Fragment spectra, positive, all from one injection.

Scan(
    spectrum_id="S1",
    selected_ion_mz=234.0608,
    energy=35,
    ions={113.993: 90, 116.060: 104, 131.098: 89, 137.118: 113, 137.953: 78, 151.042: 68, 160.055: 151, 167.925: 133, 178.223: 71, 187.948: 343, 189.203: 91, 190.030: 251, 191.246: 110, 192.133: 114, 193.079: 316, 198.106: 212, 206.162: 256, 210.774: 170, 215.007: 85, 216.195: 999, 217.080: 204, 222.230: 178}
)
Ion formula probably C8H12NO7+. This ion alone may not settle the call. Much of the strong signal is not assigned to this ion. RT = 10.4 min

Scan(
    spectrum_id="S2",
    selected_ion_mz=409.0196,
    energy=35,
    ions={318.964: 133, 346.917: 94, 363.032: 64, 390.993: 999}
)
Likely inorganic or metal-containing ion. This scan alone may not settle the call. RT = 10.4 min

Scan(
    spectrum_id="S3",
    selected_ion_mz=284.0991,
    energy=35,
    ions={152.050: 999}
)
Ion formula C10H14N5O5+; adduct and structure open. This scan alone may not settle the call. Much of the strong signal is not assigned to this ion. RT = 10.5 min

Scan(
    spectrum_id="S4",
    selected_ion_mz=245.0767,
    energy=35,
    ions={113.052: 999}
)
Ion formula C9H13N2O6+; adduct and structure open. This scan alone may not settle the call. Much of the strong signal is not assigned to this ion. RT = 11.7 min

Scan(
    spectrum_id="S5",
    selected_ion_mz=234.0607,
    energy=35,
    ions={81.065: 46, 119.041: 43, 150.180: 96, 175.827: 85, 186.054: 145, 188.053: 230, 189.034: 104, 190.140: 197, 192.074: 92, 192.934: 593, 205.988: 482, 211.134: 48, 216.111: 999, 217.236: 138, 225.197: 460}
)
Ion formula probably C8H12NO7+. This ion alone may not settle the call. Much of the strong signal is not assigned to this ion. RT = 10.4 min

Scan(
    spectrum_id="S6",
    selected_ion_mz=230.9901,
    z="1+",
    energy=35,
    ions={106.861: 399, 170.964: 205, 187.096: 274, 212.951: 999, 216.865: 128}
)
Likely inorganic or metal-containing ion. RT = 8.4 min

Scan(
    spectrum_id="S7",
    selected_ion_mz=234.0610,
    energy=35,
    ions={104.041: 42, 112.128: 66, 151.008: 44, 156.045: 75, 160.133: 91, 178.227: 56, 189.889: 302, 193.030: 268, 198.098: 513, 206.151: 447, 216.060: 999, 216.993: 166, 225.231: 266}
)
Ion formula probably C8H12NO7+. This ion alone may not settle the call. Much of the strong signal is not assigned to this ion. RT = 10.3 min

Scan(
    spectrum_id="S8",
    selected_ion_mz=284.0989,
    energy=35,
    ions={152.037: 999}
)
Ion formula C10H14N5O5+; adduct and structure open. This scan alone may not settle the call. RT = 10.5 min

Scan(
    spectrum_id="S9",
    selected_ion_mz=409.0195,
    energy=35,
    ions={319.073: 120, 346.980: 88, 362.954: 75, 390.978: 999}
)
Likely inorganic or metal-containing ion. This scan alone may not settle the call. RT = 10.3 min

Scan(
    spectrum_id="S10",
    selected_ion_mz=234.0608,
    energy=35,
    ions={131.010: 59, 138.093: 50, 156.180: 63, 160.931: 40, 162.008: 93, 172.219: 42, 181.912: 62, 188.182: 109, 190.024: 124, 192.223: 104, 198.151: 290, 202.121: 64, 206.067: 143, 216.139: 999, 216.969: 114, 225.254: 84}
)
Ion formula probably C8H12NO7+. This ion alone may not settle the call. Much of the strong signal is not assigned to this ion. RT = 10.2 min

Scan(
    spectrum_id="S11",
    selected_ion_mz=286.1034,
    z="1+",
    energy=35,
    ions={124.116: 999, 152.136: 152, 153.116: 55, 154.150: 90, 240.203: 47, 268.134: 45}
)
Ion formula C11H16N3O6+; adduct and structure open. This ion alone may not settle the call. Much of the strong signal is not assigned to this ion. RT = 11.7 min

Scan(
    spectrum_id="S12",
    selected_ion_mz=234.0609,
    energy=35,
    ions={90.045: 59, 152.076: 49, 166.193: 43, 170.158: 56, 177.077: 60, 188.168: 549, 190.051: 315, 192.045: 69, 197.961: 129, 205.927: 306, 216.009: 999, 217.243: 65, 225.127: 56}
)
Ion formula probably C8H12NO7+. This ion alone may not settle the call. Much of the strong signal is not assigned to this ion. RT = 10.3 min

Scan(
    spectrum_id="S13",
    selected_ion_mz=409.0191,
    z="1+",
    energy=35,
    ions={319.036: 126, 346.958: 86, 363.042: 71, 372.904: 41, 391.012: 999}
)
Likely inorganic or metal-containing ion. This scan alone may not settle the call. RT = 10.3 min

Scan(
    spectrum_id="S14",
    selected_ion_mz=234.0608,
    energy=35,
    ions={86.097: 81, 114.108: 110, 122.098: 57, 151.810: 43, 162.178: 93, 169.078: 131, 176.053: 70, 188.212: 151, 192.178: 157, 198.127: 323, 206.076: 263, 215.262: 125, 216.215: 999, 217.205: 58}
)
Ion formula probably C8H12NO7+. This ion alone may not settle the call. Much of the strong signal is not assigned to this ion. RT = 10.2 min

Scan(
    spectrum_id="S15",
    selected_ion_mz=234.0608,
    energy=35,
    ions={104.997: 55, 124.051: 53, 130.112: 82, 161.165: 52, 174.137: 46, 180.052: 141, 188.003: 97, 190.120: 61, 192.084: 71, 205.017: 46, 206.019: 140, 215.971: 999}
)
Ion formula probably C8H12NO7+. This ion alone may not settle the call. Much of the strong signal is not assigned to this ion. RT = 10.1 min

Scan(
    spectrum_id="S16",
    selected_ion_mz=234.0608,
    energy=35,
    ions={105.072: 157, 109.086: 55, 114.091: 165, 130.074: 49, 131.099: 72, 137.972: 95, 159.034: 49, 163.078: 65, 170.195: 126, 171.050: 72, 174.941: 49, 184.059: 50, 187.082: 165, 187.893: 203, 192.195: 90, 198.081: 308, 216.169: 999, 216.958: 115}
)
Ion formula probably C8H12NO7+. This ion alone may not settle the call. Much of the strong signal is not assigned to this ion. RT = 10.1 min

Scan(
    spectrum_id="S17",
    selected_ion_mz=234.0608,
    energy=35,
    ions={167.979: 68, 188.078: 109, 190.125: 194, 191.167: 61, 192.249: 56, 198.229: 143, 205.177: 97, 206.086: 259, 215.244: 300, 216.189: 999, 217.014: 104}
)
Ion formula probably C8H12NO7+. This ion alone may not settle the call. Much of the strong signal is not assigned to this ion. RT = 10.1 min

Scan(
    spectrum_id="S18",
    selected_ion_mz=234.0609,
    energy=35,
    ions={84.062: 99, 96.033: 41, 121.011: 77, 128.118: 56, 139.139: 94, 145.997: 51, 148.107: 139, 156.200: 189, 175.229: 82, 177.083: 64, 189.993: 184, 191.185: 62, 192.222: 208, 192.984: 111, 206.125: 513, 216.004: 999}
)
Ion formula probably C8H12NO7+. This ion alone may not settle the call. Much of the strong signal is not assigned to this ion. RT = 8.4 min

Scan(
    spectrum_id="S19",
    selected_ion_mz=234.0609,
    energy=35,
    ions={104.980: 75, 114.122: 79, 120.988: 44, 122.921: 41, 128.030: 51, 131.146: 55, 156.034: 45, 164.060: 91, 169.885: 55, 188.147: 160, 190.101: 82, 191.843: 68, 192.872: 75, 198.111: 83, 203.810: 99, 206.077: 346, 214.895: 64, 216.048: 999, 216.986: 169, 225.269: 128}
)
Ion formula probably C8H12NO7+. This ion alone may not settle the call. RT = 10.3 min

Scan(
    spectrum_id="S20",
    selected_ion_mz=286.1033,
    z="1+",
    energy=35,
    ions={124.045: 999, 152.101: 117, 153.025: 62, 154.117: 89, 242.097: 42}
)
Ion formula probably C11H16N3O6+. This ion alone may not settle the call. Much of the strong signal is not assigned to this ion. RT = 11.6 min

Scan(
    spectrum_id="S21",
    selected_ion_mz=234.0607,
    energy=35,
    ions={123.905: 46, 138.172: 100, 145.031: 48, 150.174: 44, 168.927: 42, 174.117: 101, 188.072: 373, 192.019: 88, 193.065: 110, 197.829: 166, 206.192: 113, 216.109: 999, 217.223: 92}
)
Ion formula probably C8H12NO7+. This ion alone may not settle the call. Much of the strong signal is not assigned to this ion. RT = 10.2 min

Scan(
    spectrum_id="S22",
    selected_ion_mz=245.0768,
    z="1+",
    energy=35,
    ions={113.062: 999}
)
Ion formula C9H13N2O6+; adduct and structure open. This scan alone may not settle the call. Much of the strong signal is not assigned to this ion. RT = 11.7 min

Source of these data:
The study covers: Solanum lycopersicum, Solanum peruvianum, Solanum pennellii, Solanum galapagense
MS platform: LTQ-FT (Thermo Fisher Scientific)
Sample metadata: tissue: fruit; cultivar: LA1408; organism: Solanum galapagense
Dataset: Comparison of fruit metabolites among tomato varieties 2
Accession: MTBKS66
